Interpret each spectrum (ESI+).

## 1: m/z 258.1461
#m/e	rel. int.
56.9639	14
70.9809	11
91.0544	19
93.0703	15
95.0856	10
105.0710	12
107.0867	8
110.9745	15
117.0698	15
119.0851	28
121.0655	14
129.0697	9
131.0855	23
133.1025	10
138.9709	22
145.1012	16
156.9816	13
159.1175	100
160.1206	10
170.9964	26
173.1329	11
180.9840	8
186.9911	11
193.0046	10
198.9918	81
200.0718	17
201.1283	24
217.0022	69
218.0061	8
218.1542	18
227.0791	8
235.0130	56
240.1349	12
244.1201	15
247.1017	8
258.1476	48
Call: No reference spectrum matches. Formula: undetermined. Small ions: 173.1329 C13H17+, 159.1175 C12H15+, 145.1012 C11H13+, 131.0855 C10H11+, 121.0655 C8H9O+, 119.0851 C9H11+, 117.0698 C9H9+, 95.0856 C7H11+, 93.0703 C7H9+, 91.0544 C7H7+. Elutes at 975 s.

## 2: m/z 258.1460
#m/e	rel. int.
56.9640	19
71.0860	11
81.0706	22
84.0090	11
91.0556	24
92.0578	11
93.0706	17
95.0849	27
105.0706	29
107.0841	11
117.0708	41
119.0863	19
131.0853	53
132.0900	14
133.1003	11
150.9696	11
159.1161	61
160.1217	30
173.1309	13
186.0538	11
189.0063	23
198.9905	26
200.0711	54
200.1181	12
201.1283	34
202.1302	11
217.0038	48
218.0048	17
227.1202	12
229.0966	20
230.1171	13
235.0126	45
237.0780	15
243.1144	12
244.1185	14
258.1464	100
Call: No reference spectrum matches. Formula: undetermined. Small ions: 131.0853 C10H11+, 119.0863 C9H11+, 105.0706 C8H9+, 93.0706 C7H9+, 81.0706 C6H9+, 71.0860 C5H11+. Elutes at 978 s.

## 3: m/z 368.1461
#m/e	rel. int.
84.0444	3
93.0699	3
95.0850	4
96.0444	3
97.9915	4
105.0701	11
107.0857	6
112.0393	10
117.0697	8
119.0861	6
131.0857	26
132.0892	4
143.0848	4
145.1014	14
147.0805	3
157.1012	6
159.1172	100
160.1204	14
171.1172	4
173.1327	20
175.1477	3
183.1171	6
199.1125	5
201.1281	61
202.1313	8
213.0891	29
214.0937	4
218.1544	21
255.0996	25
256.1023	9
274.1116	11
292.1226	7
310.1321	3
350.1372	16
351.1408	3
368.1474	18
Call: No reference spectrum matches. Tentative formulas, best first: C19H23NNaO5+ (score 0.19, explains 81%). Precursor loses H2O to 350.1372. Small ions: 173.1327 C13H17+, 159.1172 C12H15+, 157.1012 C12H13+, 145.1014 C11H13+, 131.0857 C10H11+, 119.0861 C9H11+, 117.0697 C9H9+, 112.0393 C5H6NO2+, 107.0857 C8H11+, 105.0701 C8H9+. Elutes at 979 s.

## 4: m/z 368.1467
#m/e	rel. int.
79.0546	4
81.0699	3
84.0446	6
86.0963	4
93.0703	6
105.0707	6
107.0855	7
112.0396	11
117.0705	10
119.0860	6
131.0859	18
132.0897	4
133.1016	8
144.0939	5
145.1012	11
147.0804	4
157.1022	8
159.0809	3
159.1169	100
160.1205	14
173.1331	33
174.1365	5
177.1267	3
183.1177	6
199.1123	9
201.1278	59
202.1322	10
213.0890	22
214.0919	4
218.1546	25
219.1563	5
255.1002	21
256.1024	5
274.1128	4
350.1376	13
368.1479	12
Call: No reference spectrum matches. Formula: undetermined. Precursor loses H2O to 350.1376. Small ions: 173.1331 C13H17+, 159.1169 C12H15+, 145.1012 C11H13+, 133.1016 C10H13+, 131.0859 C10H11+, 119.0860 C9H11+, 117.0705 C9H9+, 112.0396 C5H6NO2+, 107.0855 C8H11+, 105.0707 C8H9+, 93.0703 C7H9+, 84.0446 C4H6NO+. Elutes at 982 s.

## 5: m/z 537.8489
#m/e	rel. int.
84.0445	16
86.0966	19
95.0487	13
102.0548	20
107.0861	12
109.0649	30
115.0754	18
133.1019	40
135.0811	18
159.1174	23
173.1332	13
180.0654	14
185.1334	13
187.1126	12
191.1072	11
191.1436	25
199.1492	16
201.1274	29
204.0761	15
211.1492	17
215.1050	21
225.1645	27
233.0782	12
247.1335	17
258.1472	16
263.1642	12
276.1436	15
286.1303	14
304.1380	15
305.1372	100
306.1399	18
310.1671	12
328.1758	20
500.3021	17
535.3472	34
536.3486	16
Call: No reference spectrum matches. Formula: undetermined. Small ions: 173.1332 C13H17+, 159.1174 C12H15+, 135.0811 C9H11O+, 133.1019 C10H13+, 115.0754 C6H11O2+, 109.0649 C7H9O+, 107.0861 C8H11+, 102.0548 C4H8NO2+, 86.0966 C5H12N+, 84.0445 C4H6NO+. Elutes at 984 s.

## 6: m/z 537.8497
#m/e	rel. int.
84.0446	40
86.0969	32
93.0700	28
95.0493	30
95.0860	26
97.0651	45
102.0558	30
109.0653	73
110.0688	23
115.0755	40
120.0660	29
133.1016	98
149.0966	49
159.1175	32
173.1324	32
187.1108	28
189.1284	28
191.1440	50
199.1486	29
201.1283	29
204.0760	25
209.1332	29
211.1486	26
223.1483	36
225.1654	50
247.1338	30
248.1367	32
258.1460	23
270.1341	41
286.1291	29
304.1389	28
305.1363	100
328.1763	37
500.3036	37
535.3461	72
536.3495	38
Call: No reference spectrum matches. Formula: undetermined. Small ions: 173.1324 C13H17+, 159.1175 C12H15+, 149.0966 C10H13O+, 133.1016 C10H13+, 120.0660 C4H10NO3+, 115.0755 C6H11O2+, 109.0653 C7H9O+, 102.0558 C4H8NO2+, 97.0651 C6H9O+, 95.0860 C7H11+, 95.0493 C6H7O+, 93.0700 C7H9+, 86.0969 C5H12N+, 84.0446 C4H6NO+. Elutes at 985 s.

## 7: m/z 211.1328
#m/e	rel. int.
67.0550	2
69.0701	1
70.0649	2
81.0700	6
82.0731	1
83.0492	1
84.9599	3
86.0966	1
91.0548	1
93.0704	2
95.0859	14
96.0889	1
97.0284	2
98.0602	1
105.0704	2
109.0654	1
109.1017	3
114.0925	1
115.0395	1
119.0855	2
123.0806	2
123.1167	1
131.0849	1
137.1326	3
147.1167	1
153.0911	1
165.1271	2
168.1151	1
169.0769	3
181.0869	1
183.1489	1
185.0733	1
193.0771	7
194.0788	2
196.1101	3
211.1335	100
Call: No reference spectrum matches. Formula: undetermined. Precursor loses CH2O2 to 165.1271, C2H2O3 to 137.1326. Small ions: 147.1167 C11H15+, 137.1326 C10H17+, 123.1167 C9H15+, 123.0806 C8H11O+, 119.0855 C9H11+, 115.0395 C5H7O3+, 109.1017 C8H13+, 109.0654 C7H9O+, 105.0704 C8H9+, 97.0284 C5H5O2+, 95.0859 C7H11+, 93.0704 C7H9+, 91.0548 C7H7+, 86.0966 C5H12N+, 83.0492 C5H7O+, 81.0700 C6H9+, 69.0701 C5H9+, 67.0550 C5H7+. Elutes at 985 s.

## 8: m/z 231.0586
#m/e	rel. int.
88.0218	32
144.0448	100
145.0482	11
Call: [M+H]+ of C12H10N2OS; best candidate, uncertain: 3-(4,5-dihydro-1,3-thiazole-2-carbonyl)-1H-indole, O=C(C1=NCCS1)c1c[nH]c2ccccc12. Likely class: Indoles and derivatives. Elutes at 987 s.
Fragment ions: 144.0448 C9H6NO+ (C3H5NS lost); 88.0218 C3H6NS+ (C9H5NO lost)
Candidates for C12H10N2OS [M+H]+, with the chance of each: 3-(4,5-dihydro-1,3-thiazole-2-carbonyl)-1H-indole, O=C(C1=NCCS1)c1c[nH]c2ccccc12 (0.56); not listed (0.44)

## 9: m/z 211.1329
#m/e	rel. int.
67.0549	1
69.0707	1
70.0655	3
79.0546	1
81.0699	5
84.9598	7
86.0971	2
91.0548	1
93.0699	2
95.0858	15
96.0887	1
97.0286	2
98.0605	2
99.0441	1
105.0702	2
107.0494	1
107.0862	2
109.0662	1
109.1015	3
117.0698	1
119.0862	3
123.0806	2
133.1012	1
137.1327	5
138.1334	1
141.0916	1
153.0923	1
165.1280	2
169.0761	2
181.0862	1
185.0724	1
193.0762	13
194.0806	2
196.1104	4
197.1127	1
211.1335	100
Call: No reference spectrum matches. Formula: undetermined. Precursor loses CH2O2 to 165.1280, C2H2O3 to 137.1327. Small ions: 165.1280 C11H17O+, 141.0916 C8H13O2+, 137.1327 C10H17+, 133.1012 C10H13+, 123.0806 C8H11O+, 119.0862 C9H11+, 109.1015 C8H13+, 107.0862 C8H11+, 105.0702 C8H9+, 99.0441 C5H7O2+, 97.0286 C5H5O2+, 95.0858 C7H11+, 93.0699 C7H9+, 91.0548 C7H7+, 86.0971 C5H12N+, 81.0699 C6H9+, 67.0549 C5H7+. Elutes at 987 s.

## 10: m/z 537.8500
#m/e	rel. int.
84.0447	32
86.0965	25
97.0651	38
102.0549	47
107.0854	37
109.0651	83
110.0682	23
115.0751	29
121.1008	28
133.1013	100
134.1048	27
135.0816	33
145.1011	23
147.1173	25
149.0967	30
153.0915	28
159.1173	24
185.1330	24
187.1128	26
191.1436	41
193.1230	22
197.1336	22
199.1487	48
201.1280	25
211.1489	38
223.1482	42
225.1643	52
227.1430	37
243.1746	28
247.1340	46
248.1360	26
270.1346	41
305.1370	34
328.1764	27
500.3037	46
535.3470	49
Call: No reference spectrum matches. Formula: undetermined. Small ions: 159.1173 C12H15+, 153.0915 C9H13O2+, 149.0967 C10H13O+, 147.1173 C11H15+, 145.1011 C11H13+, 133.1013 C10H13+, 121.1008 C9H13+, 109.0651 C7H9O+, 107.0854 C8H11+, 102.0549 C4H8NO2+, 97.0651 C6H9O+, 86.0965 C5H12N+, 84.0447 C4H6NO+. Elutes at 987 s.

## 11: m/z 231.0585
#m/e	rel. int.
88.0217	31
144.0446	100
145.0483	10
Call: [M+H]+ of C12H10N2OS; best candidate, uncertain: 3-(4,5-dihydro-1,3-thiazole-2-carbonyl)-1H-indole, O=C(C1=NCCS1)c1c[nH]c2ccccc12. Likely class: Indoles and derivatives. Elutes at 990 s.
Fragment ions: 144.0446 C9H6NO+ (C3H5NS lost); 88.0217 C3H6NS+ (C9H5NO lost)
Candidates for C12H10N2OS [M+H]+, with the chance of each: 3-(4,5-dihydro-1,3-thiazole-2-carbonyl)-1H-indole, O=C(C1=NCCS1)c1c[nH]c2ccccc12 (0.56); not listed (0.44)

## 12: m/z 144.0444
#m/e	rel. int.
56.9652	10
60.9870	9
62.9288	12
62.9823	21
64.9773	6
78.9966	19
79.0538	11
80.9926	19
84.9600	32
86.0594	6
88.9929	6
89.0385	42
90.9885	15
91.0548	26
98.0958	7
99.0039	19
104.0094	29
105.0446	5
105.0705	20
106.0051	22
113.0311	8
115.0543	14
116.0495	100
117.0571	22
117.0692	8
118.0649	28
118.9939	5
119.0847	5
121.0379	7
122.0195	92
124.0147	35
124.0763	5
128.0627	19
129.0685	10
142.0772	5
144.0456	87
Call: The ion is C9H6NO+. Possibly formed in the source. Much of the strong signal is not assigned to this ion. Elutes at 990 s.

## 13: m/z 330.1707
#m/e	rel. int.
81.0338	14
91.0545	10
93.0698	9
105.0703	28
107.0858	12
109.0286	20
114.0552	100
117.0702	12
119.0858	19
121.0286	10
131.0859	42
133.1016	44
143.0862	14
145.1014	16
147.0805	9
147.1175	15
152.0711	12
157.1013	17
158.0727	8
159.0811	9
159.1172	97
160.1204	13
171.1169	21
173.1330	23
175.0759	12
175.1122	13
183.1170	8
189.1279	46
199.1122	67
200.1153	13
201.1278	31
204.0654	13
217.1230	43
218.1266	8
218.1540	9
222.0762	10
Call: Likely formula C19H23NO4 ([M+H]+, ion C19H24NO4+). Elutes at 990 s.
Fragment ions: 222.0762 C11H12NO4+ (C8H12 lost); 218.1540 C14H20NO+ (C5H4O3 lost); 217.1230 C14H17O2+ (C5H7NO2 lost); 204.0654 C11H10NO3+ (C8H14O lost); 201.1278 C14H17O+ (C5H7NO3 lost); 199.1122 C14H15O+ (C5H9NO3 lost); 189.1279 C13H17O+ (C6H7NO3 lost); 183.1170 C14H15+ (C5H9NO4 lost); 175.1122 C12H15O+ (C7H9NO3 lost); 175.0759 C11H11O2+ (C8H13NO2 lost); 173.1330 C13H17+ (C6H7NO4 lost); 171.1169 C13H15+ (C6H9NO4 lost); 159.1172 C12H15+ (C7H9NO4 lost); 159.0811 C11H11O+ (C8H13NO3 lost); 157.1013 C12H13+ (C7H11NO4 lost); 152.0711 C8H10NO2+ (C11H14O2 lost); 147.1175 C11H15+ (C8H9NO4 lost); 147.0805 C10H11O+ (C9H13NO3 lost); 145.1014 C11H13+ (C8H11NO4 lost); 143.0862 C11H11+ (C8H13NO4 lost); 133.1016 C10H13+ (C9H11NO4 lost); 131.0859 C10H11+ (C9H13NO4 lost); 121.0286 C7H5O2+; 119.0858 C9H11+; 117.0702 C9H9+; 114.0552 C5H8NO2+; 109.0286 C6H5O2+; 107.0858 C8H11+; 105.0703 C8H9+; 93.0698 C7H9+; 91.0545 C7H7+; 81.0338 C5H5O+

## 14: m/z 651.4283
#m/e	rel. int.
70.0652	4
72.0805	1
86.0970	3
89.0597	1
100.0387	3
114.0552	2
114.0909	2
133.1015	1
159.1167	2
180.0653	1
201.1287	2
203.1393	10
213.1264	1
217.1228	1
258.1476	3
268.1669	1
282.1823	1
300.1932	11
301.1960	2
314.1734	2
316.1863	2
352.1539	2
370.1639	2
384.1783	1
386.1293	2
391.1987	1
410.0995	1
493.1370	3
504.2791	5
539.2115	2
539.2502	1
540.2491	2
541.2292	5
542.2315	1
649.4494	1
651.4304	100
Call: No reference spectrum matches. Formula: undetermined. Small ions: 159.1167 C12H15+, 133.1015 C10H13+, 114.0552 C5H8NO2+, 89.0597 C4H9O2+, 86.0970 C5H12N+, 72.0805 C4H10N+, 70.0652 C4H8N+. Elutes at 993 s.

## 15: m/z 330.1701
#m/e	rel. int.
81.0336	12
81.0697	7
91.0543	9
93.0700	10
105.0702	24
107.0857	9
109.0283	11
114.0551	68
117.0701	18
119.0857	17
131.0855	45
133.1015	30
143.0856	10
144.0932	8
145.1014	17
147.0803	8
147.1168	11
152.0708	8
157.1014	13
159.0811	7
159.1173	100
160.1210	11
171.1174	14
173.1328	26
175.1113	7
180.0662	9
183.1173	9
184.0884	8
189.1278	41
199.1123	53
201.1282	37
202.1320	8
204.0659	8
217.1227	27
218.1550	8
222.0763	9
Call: Likely formula C19H23NO4 ([M+H]+, ion C19H24NO4+). Elutes at 994 s.
Fragment ions: 222.0763 C11H12NO4+ (C8H12 lost); 218.1550 C14H20NO+ (C5H4O3 lost); 217.1227 C14H17O2+ (C5H7NO2 lost); 204.0659 C11H10NO3+ (C8H14O lost); 201.1282 C14H17O+ (C5H7NO3 lost); 199.1123 C14H15O+ (C5H9NO3 lost); 189.1278 C13H17O+ (C6H7NO3 lost); 183.1173 C14H15+ (C5H9NO4 lost); 180.0662 C9H10NO3+ (C10H14O lost); 175.1113 C12H15O+ (C7H9NO3 lost); 173.1328 C13H17+ (C6H7NO4 lost); 171.1174 C13H15+ (C6H9NO4 lost); 159.1173 C12H15+ (C7H9NO4 lost); 159.0811 C11H11O+ (C8H13NO3 lost); 157.1014 C12H13+ (C7H11NO4 lost); 152.0708 C8H10NO2+ (C11H14O2 lost); 147.1168 C11H15+ (C8H9NO4 lost); 147.0803 C10H11O+ (C9H13NO3 lost); 145.1014 C11H13+ (C8H11NO4 lost); 143.0856 C11H11+ (C8H13NO4 lost); 133.1015 C10H13+ (C9H11NO4 lost); 131.0855 C10H11+ (C9H13NO4 lost); 119.0857 C9H11+; 117.0701 C9H9+; 114.0551 C5H8NO2+; 109.0283 C6H5O2+; 107.0857 C8H11+; 105.0702 C8H9+; 93.0700 C7H9+; 91.0543 C7H7+; 81.0697 C6H9+; 81.0336 C5H5O+

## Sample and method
Sample origin: Streptomyces
Mass spectrometer: maXis
Preparation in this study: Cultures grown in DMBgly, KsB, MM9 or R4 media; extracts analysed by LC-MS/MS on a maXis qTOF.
Medium: R4
Strain: DH12
Data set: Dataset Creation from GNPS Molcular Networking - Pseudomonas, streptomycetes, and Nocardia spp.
